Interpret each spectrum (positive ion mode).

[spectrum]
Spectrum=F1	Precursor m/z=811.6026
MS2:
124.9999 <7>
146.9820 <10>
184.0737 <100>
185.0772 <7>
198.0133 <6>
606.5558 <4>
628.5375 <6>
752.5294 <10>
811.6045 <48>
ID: Probably PC 38:4, C46H84NO8P, as [M+H]+. What was isolated is the M+1 isotope of that ion. Elutes at 12.0 min. Collision energy 35.

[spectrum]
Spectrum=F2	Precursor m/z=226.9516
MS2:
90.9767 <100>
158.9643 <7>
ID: Likely salt cluster ion: C3HO4F3Na3+. Elutes at 12.0 min. Collision energy 35.

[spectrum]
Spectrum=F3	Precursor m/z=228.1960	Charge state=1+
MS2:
55.0542 <22> [C4H7+]
57.0699 <18> [C4H9+]
60.0444 <72> [C2H6NO+]
60.9380 <9>
67.0542 <22> [C5H7+]
69.0699 <12> [C5H9+]
71.0855 <9> [C5H11+]
81.0698 <28> [C6H9+]
83.0855 <17> [C6H11+]
93.0700 <9> [C7H9+]
95.0855 <57> [C7H11+]
97.1012 <7> [C7H13+]
100.9568 <16>
101.9647 <21>
109.1012 <34> [C8H13+]
117.9597 <7>
118.9675 <66>
119.0855 <7> [C9H11+]
119.9753 <100>
128.9631 <7>
133.1012 <9> [C10H13+]
141.9837 <14>
142.9915 <10>
145.9547 <23>
163.9651 <47>
175.1485 <35> [C13H19+]
187.0985 <8>
193.1592 <13> [C13H21O+]
ID: Tentative composition C13H26NO2+. The spectrum may be mixed. Elutes at 9.8 min. Collision energy 35.

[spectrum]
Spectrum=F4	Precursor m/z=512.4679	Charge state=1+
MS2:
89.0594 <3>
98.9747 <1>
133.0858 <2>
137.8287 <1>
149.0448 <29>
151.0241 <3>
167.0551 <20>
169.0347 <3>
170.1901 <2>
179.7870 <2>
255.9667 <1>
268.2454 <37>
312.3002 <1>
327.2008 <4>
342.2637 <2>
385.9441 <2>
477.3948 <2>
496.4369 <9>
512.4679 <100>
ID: Reads as siloxane background ion. Elutes at 10.0 min. Collision energy 35.

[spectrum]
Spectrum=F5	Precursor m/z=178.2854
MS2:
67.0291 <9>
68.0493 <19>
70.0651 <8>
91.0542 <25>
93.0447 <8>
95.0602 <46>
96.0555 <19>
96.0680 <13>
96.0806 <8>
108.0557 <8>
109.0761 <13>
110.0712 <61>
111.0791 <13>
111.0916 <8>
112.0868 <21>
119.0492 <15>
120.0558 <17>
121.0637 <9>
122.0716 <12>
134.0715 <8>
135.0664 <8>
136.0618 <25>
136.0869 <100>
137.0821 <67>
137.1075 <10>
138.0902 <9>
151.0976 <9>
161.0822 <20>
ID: Formula: undetermined. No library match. The spectrum may be mixed. Elutes at 11.0 min. Collision energy 35.

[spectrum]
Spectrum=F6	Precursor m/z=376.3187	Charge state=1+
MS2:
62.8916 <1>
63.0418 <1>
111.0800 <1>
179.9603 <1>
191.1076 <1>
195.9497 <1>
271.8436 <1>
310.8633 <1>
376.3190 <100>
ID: The ion is C22H43NNaO2+. Another ion of the same compound would help confirm this. Elutes at 10.3 min. Collision energy 35.

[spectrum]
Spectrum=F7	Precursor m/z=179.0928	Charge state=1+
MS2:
56.0130 <22> [C2H2NO+]
68.0493 <13> [C4H6N+]
69.0446 <6> [C3H5N2+]
81.0447 <7> [C4H5N2+]
95.0602 <28> [C5H7N2+]
96.0554 <9> [C4H6N3+]
97.0395 <9> [C4H5N2O+]
97.0759 <11> [C5H9N2+]
105.0697 <6>
109.0759 <8> [C6H9N2+]
110.0711 <21> [C5H8N3+]
111.0788 <5>
111.0915 <6> [C6H11N2+]
120.0555 <10> [C6H6N3+]
122.0714 <8> [C6H8N3+]
124.0871 <7> [C6H10N3+]
133.1009 <5>
134.0715 <5> [C7H8N3+]
135.0916 <4>
136.0212 <4>
136.0870 <15> [C7H10N3+]
137.0821 <100> [C6H9N4+]
137.9639 <5>
138.0660 <11> [C6H8N3O+]
138.1024 <14>
152.1179 <4>
162.1026 <14>
179.0928 <54> [precursor]
ID: C8H11N4O+; most likely C8H10N4O as [M+H]+. No structure assigned. The spectrum may be mixed. Elutes at 10.8 min. Collision energy 35.
Candidates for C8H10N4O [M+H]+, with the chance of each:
  5-methyl-3-[(3-methylpyrazol-1-yl)methyl]-1,2,4-oxadiazole, Cc1ccn(Cc2noc(C)n2)n1, p=0.07
  5-methyl-3-[(5-methylpyrazol-1-yl)methyl]-1,2,4-oxadiazole, Cc1nc(Cn2nccc2C)no1, p=0.04
  something else, p=0.89

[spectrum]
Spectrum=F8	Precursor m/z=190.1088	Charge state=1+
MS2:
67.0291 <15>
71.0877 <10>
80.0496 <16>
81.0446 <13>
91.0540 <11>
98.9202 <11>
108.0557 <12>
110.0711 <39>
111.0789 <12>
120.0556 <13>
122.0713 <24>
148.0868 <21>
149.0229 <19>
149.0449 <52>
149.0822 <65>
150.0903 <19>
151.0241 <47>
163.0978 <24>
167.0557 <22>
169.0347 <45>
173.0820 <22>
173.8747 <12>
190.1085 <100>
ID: Reads as siloxane background ion. Elutes at 10.7 min. Collision energy 35.

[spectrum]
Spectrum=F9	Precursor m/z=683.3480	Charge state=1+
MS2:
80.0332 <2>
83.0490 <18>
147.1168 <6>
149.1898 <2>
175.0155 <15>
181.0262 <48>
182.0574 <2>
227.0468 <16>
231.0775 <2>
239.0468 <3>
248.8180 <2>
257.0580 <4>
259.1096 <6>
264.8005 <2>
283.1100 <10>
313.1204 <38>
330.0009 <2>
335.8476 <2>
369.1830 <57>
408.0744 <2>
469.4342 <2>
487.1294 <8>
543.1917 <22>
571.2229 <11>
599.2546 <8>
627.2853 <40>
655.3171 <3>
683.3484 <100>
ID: Precursor loses C4H8 to 627.2853. Fragments with one fitting formula: 147.1168 C11H15+, 83.0490 C5H7O+. Formula: undetermined. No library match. Elutes at 10.4 min. Collision energy 35.

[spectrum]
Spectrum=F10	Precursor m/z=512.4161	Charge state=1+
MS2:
71.0854 <16> [C5H11+]
73.0647 <3>
85.1010 <13> [C6H13+]
89.0595 <82> [C4H9O2+]
97.1013 <3>
99.1165 <3>
111.1167 <2>
117.0908 <6> [C6H13O2+]
133.0858 <59> [C6H13O3+]
149.0449 <12> [C5H9O5+]
167.0554 <7> [C5H11O6+]
177.1122 <17> [C8H17O4+]
213.2210 <3>
221.1383 <4> [C10H21O5+]
239.1497 <2>
257.2475 <12> [C16H33O2+]
265.1642 <2>
268.2455 <10>
283.1753 <3>
301.2741 <14>
327.2017 <27> [C14H31O8+]
407.3372 <4>
451.3636 <5> [C24H51O7+]
495.3476 <3>
495.3898 <100> [C26H55O8+]
512.4167 <28> [precursor]
ID: Tentatively Dodecylheptaglycol, CCCCCCCCCCCCOCCOCCOCCOCCOCCOCCOCCO or a related isomer (C26H54O8, [M+NH4]+). Likely class: Organooxygen compounds. Elutes at 9.7 min. Collision energy 35.
Candidates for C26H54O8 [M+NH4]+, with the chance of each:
  Dodecylheptaglycol, CCCCCCCCCCCCOCCOCCOCCOCCOCCOCCOCCO, p=0.68
  something else, p=0.32

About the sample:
Organism: Homo sapiens
MS platform: Thermo Orbitrap Fusion Lumos Tribrid
Clinical group: leukemia
Method: reversed-phase positive mode
Material: pre-infusion CD19 CAR-T cells
This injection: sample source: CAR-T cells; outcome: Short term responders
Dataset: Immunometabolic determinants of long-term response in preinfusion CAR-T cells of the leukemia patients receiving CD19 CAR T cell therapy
